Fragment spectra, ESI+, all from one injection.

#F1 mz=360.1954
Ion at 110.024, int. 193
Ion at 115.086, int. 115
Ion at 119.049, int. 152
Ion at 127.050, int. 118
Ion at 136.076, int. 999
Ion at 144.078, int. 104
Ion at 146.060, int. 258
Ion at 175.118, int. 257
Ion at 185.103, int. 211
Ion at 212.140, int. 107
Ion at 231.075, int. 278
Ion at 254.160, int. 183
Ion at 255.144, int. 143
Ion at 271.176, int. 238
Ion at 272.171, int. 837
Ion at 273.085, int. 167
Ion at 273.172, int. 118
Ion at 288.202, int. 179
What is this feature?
Low-mass fragments fit 127.050 C5H7N2O2+, 115.086 C5H11N2O+, 110.024 C5H4NO2+. Formula: undetermined. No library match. Elutes at 274 s.

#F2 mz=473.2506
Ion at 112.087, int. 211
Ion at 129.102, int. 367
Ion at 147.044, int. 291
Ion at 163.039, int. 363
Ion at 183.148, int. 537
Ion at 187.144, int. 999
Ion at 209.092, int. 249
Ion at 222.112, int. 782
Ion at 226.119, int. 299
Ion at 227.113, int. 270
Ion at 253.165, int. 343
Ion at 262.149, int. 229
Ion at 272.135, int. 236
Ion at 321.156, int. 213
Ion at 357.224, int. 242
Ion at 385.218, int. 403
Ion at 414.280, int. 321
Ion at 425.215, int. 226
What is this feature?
Formula: undetermined. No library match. Elutes at 274 s.

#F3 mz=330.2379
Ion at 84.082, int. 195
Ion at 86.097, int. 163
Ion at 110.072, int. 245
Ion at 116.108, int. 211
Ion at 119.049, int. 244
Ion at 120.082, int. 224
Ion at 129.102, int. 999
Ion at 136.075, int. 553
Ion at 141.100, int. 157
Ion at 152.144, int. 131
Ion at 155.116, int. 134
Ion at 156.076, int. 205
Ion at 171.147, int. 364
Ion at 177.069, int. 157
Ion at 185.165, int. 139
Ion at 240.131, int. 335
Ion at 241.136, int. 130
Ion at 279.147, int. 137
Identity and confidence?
Best ion formula, uncertain: C16H32N3O4+. This spectrum alone may not be enough to confirm it. (p = 0.59). Elutes at 274 s.

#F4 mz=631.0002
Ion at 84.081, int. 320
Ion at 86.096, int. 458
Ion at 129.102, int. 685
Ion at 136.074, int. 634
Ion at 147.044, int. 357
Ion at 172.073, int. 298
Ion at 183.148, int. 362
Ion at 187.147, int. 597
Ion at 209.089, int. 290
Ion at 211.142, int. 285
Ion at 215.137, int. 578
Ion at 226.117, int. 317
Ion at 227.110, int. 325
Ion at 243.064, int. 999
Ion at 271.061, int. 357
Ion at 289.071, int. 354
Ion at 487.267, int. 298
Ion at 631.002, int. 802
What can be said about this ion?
Low-mass fragments fit 86.096 C5H12N+, 84.081 C5H10N+. Often a marker: 86.096 (leucine or isoleucine immonium), 84.081 (lysine or pipecolate immonium); isomers are possible. Formula: undetermined. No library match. Elutes at 276 s.

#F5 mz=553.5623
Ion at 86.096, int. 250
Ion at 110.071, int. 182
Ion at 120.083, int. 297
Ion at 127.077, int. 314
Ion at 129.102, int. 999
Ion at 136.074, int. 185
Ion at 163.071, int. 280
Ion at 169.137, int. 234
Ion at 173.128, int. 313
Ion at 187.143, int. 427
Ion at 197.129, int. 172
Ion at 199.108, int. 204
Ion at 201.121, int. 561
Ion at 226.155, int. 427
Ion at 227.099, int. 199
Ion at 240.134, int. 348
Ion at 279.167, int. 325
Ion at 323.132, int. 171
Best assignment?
Low-mass fragments fit 127.077 C7H11O2+, 86.096 C5H12N+. Often a marker: 86.096 (leucine or isoleucine immonium); isomers are possible. Formula: undetermined. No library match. Elutes at 276 s.

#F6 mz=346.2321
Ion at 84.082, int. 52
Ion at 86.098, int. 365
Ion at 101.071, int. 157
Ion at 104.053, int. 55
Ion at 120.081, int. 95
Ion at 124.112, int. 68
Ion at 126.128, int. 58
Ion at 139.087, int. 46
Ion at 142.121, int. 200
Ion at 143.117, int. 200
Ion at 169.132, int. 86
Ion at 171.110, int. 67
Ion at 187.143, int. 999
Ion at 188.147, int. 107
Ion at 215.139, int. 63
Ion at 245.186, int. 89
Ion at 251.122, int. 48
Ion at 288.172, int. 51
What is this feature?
Fragments: 187.143 C9H19N2O2+, 143.117 C7H15N2O+, 101.071 C4H9N2O+, 86.098 C5H12N+. [M+H]+ of C16H31N3O5; a weak lead is Thr-Leu-Ile, CCC(C)C(NC(=O)C(CC(C)C)NC(=O)C(N)C(C)O)C(=O)O or something close to it. Class: Polypeptides. (p = 0.50). Elutes at 277 s.
Ranked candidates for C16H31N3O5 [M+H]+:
Thr-Ile-Leu, CCC(C)C(NC(=O)C(N)C(C)O)C(=O)NC(CC(C)C)C(=O)O, p=10%
Thr-Ile-Ile, CCC(C)C(NC(=O)C(NC(=O)C(N)C(C)O)C(C)CC)C(=O)O, p=8%
Thr-Leu-Ile, CCC(C)C(NC(=O)C(CC(C)C)NC(=O)C(N)C(C)O)C(=O)O, p=5%
Thr-Leu-Leu, CC(C)CC(NC(=O)C(CC(C)C)NC(=O)C(N)C(C)O)C(=O)O, p=4%
not listed, p=73%

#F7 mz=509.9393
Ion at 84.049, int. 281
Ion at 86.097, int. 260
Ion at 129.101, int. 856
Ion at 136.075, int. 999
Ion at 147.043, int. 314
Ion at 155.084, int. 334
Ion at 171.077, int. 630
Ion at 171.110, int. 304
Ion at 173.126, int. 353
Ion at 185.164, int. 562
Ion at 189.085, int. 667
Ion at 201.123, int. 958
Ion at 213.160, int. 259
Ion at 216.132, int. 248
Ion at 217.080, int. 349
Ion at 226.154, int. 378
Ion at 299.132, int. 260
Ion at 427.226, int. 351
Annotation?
Low-mass fragments fit 86.097 C5H12N+. Often a marker: 86.097 (leucine or isoleucine immonium); isomers are possible. Formula: undetermined. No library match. Elutes at 277 s.

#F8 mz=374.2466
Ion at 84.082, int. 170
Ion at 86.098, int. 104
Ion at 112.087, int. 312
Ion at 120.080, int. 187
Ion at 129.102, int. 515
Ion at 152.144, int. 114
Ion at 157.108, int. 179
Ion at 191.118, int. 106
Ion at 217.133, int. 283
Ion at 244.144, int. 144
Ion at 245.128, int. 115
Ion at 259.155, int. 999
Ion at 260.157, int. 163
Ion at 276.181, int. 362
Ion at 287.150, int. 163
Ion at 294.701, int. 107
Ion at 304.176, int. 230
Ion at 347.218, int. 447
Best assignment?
Low-mass fragments fit 152.144 C10H18N+. Formula: undetermined. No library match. Elutes at 278 s.

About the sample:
Source: Solanum tuberosum
Instrument: maXis Impact
Material: potato tuber
Strain: All Red
Treatment: Baked
Flesh color: Red
Method: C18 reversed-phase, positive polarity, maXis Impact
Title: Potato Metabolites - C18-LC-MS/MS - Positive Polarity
